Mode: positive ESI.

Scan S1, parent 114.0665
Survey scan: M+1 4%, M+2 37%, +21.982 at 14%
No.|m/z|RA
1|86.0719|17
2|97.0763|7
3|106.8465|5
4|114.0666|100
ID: Ion formula probably C4H8N3O+. tR 765 s. Energy setting: 30.
Annotated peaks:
- 86.0719 C3H8N3+ (CO lost)
- 114.0666 C4H8N3O+ (precursor)
Structure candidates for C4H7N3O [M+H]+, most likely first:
- Creatinine, CN1CC(=O)NC1=N, p=0.27
- something else, p=0.73

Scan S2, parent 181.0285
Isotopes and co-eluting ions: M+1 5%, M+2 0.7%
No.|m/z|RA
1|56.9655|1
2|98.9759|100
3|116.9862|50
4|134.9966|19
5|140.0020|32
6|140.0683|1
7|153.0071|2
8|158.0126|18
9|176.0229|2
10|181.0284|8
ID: Likely calcium adduct ion: CaC6H9N2O2+. tR 766 s. Energy setting: 30.

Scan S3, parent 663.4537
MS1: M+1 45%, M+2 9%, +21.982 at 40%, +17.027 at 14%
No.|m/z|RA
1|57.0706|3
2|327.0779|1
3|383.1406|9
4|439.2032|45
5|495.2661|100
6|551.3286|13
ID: [M+H]+ of C42H63O4P; probably Tris(2,4-di-tert-butylphenyl)phosphate, CC(C)(C)c1ccc(OP(=O)(Oc2ccc(C(C)(C)C)cc2C(C)(C)C)Oc2ccc(C(C)(C)C)cc2C(C)(C)C)c(C(C)(C)C)c1 or a near isomer. Likely class: Organic phosphoric acids and derivatives. tR 767 s. Energy setting: 30.
Annotated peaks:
- 383.1406 C22H24O4P+
- 439.2032 C26H32O4P+
- 495.2661 C30H40O4P+
- 551.3286 C34H48O4P+
Structure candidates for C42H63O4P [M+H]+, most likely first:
- Tris(2,4-di-tert-butylphenyl)phosphate, CC(C)(C)c1ccc(OP(=O)(Oc2ccc(C(C)(C)C)cc2C(C)(C)C)Oc2ccc(C(C)(C)C)cc2C(C)(C)C)c(C(C)(C)C)c1, p=0.43
- tris(3,5-ditert-butylphenyl) phosphate, CC(C)(C)c1cc(OP(=O)(Oc2cc(C(C)(C)C)cc(C(C)(C)C)c2)Oc2cc(C(C)(C)C)cc(C(C)(C)C)c2)cc(C(C)(C)C)c1, p=0.03
- something else, p=0.54

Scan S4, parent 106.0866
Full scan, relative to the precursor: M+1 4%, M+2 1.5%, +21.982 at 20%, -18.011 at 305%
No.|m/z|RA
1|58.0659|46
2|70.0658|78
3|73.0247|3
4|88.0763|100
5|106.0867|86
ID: [M+H]+ of C4H11NO2, probably Diethanolamine, OCCNCCO. Likely class: Organonitrogen compounds. tR 767 s. Energy setting: 30.
Annotated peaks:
- 58.0659 C3H8N+ (CH4O2 lost)
- 70.0658 C4H8N+ (2 H2O lost)
- 88.0763 C4H10NO+ (H2O lost)
- 106.0867 C4H12NO2+ (precursor)
Structure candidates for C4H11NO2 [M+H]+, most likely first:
- Diethanolamine, OCCNCCO, p=0.71
- something else, p=0.29

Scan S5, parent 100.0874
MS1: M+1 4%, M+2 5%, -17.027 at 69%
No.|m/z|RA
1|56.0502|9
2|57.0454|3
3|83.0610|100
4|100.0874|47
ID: C4H10N3+; most likely C4H9N3 as [M+H]+. No structure assigned. tR 767 s. Energy setting: 30.
Annotated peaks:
- 56.0502 C3H6N+ (CH4N2 lost)
- 83.0610 C4H7N2+ (NH3 lost)
- 100.0874 C4H10N3+ (precursor)

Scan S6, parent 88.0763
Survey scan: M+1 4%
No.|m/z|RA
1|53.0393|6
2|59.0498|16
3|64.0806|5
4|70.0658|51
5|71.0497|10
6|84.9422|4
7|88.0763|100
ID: C4H10NO+; most likely C4H9NO as [M+H]+. No structure assigned. tR 767 s. Energy setting: 30.
Annotated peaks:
- 53.0393 C4H5+ (H2O + NH3 lost)
- 59.0498 C3H7O+ (CH3N lost)
- 70.0658 C4H8N+ (H2O lost)
- 71.0497 C4H7O+ (NH3 lost)
- 88.0763 C4H10NO+ (precursor)
Structure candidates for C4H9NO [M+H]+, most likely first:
- 3-aminobut-3-en-2-ol, C=C(N)C(C)O, p=0.12
- 1-aminobut-3-en-1-ol, C=CCC(N)O, p=0.04
- 2-methylazetidin-2-ol, CC1(O)CCN1, p=0.04
- something else, p=0.80

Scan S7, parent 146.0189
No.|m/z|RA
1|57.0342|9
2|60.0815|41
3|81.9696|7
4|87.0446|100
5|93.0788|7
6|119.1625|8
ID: Not annotated. The spectrum may be mixed. tR 768 s. Energy setting: 30.

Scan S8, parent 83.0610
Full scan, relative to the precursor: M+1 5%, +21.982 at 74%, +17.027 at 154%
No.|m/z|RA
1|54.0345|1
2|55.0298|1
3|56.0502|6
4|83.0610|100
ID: Ion formula probably C4H7N2+. Likely class: Azoles. tR 768 s. Energy setting: 30.
Annotated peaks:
- 54.0345 C3H4N+ (CH3N lost)
- 55.0298 C2H3N2+ (C2H4 lost)
- 56.0502 C3H6N+ (HCN lost)
- 83.0610 C4H7N2+ (precursor)
Structure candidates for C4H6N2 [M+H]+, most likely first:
- Fomepizole, Cc1cn[nH]c1, p=0.32
- 4-methylimidazole, Cc1cnc[nH]1, p=0.12
- 1-Methylimidazole, Cn1ccnc1, p=0.04
- 2-Methylimidazole, Cc1ncc[nH]1, p=0.04
- something else, p=0.48

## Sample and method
Species: Mus musculus
Instrument: Thermo Q Exactive HF-X Orbitrap
Study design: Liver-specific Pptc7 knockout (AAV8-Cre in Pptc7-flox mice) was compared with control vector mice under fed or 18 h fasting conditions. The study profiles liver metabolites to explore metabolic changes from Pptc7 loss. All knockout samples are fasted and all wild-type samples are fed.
Run details: extract: acetonitrile/methanol/water 4/4/2; treatment: fed (control); method: HILIC positive mode; genotype: wild type; material: Liver
Dataset: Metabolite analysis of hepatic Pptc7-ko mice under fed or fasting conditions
